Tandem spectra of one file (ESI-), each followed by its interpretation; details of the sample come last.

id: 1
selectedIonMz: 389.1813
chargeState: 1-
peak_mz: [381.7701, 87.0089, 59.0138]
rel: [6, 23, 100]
ann: [null, "C3H3O3-", "C2H3O2-"]
Assignment: Ion formula probably C18H29O9-. Confidence 0.90. The spectrum may be mixed. Observed at 2.9 min. Collision energy 30.

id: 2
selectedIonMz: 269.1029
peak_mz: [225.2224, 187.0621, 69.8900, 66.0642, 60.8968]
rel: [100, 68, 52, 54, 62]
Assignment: Ion formula probably C13H17O6-. A better scan would help confirm this. The spectrum may be mixed. Observed at 2.9 min. Collision energy 30.

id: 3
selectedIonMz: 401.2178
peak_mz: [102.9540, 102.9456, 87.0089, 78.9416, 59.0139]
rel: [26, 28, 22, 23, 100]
ann: [null, null, "C3H3O3-", null, "C2H3O2-"]
Assignment: Ion formula probably C20H33O8-. Confidence 0.89. The spectrum may be mixed. Observed at 2.9 min. Collision energy 30.

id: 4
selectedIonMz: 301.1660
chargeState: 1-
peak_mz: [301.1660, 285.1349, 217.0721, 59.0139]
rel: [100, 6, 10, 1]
ann: ["precursor", "C14H21O6- loss of CH4", "C9H13O6- loss of C6H12", "C2H3O2-"]
Assignment: Ion formula probably C15H25O6-. Another ion of the same compound would help confirm this. Confidence 0.55. Observed at 2.9 min. Collision energy 30.

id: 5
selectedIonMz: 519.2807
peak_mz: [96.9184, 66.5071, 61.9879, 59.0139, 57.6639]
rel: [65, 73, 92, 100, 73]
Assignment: Ion formula probably C25H43O11-. A better scan would help confirm this. Much of the strong signal is not assigned to this ion. The spectrum may be mixed. Observed at 2.9 min. Collision energy 30.

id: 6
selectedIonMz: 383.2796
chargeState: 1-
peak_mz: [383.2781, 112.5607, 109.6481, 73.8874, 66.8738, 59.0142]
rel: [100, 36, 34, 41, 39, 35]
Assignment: Ion formula probably C22H39O5-. A better scan would help confirm this. Much of the strong signal is not assigned to this ion. The spectrum may be mixed. Observed at 2.9 min. Collision energy 30.

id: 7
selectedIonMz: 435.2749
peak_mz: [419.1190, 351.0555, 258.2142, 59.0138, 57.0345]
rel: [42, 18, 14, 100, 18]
ann: [null, null, null, "C2H3O2-", "C3H5O-"]
Assignment: Ion formula probably C25H39O6-. A better scan would help confirm this. Confidence 0.88. The spectrum may be mixed. Observed at 2.9 min. Collision energy 30.

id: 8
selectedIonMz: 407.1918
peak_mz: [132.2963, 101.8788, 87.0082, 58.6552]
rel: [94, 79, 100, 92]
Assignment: Ion formula probably C18H31O10-. A better scan would help confirm this. Much of the strong signal is not assigned to this ion. Observed at 2.9 min. Collision energy 30.

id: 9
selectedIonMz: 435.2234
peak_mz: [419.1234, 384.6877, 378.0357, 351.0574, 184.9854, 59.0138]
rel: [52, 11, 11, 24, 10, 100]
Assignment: Ion formula probably C20H35O10-. A better scan would help confirm this. The spectrum may be mixed. Observed at 2.9 min. Collision energy 30.

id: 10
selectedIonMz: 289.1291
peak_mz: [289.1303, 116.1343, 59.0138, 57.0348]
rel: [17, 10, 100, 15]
ann: ["precursor", null, "C2H3O2-", "C3H5O-"]
Assignment: Ion formula probably C13H21O7-. Confidence 0.75. Observed at 2.9 min. Collision energy 30.

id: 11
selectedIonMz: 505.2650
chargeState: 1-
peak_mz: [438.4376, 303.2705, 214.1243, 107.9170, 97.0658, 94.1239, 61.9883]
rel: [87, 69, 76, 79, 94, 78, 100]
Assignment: Ion formula probably C24H41O11-. A better scan would help confirm this. Much of the strong signal is not assigned to this ion. Observed at 2.9 min. Collision energy 30.

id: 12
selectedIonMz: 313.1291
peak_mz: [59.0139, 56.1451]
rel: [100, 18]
ann: ["C2H3O2-", null]
Assignment: Ion formula probably C15H21O7-. A better scan would help confirm this. Confidence 0.86. The spectrum may be mixed. Observed at 2.9 min. Collision energy 30.

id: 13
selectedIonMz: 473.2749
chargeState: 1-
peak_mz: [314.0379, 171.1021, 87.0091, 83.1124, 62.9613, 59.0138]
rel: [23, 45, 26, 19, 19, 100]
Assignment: Unknown. The spectrum may be mixed. Observed at 2.9 min. Collision energy 30.

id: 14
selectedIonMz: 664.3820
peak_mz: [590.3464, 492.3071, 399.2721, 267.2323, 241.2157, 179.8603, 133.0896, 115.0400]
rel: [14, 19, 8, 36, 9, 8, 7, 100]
ann: ["C29H53NO9P- loss of C3H6O2", null, null, "C17H31O2-", null, null, null, "C5H7O3-"]
Assignment: Likely the lipid PC 22:2;O (C30H56NO9P, [M+CH3COO]-). Confidence 0.72. Observed at 2.9 min. Collision energy 30.

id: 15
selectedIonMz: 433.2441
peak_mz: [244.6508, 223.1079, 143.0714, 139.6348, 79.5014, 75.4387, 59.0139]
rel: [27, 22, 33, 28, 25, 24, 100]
ann: [null, null, "C7H11O3-", null, null, null, "C2H3O2-"]
Assignment: Ion formula C21H37O9-; adduct and structure open. Another ion of the same compound would help confirm this. Confidence 0.91. The spectrum may be mixed. Observed at 2.9 min. Collision energy 30.

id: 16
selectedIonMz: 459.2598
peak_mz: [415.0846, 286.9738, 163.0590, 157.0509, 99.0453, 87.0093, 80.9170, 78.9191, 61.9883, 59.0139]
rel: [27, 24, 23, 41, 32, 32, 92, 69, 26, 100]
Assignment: Ion formula probably C23H39O9-. Another ion of the same compound would help confirm this. The spectrum may be mixed. Observed at 2.9 min. Collision energy 30.

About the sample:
Source: Caenorhabditis elegans
Instrument: Thermo Orbitrap ID-X Tribrid
Time: day 1 adult
Medium: NGM plates with OP50, 51 mM NaCl
Material: whole worms (day 1 adults)
Genotype: osm-8(dr170) mutant
Method: negative mode lipidomics, C18
This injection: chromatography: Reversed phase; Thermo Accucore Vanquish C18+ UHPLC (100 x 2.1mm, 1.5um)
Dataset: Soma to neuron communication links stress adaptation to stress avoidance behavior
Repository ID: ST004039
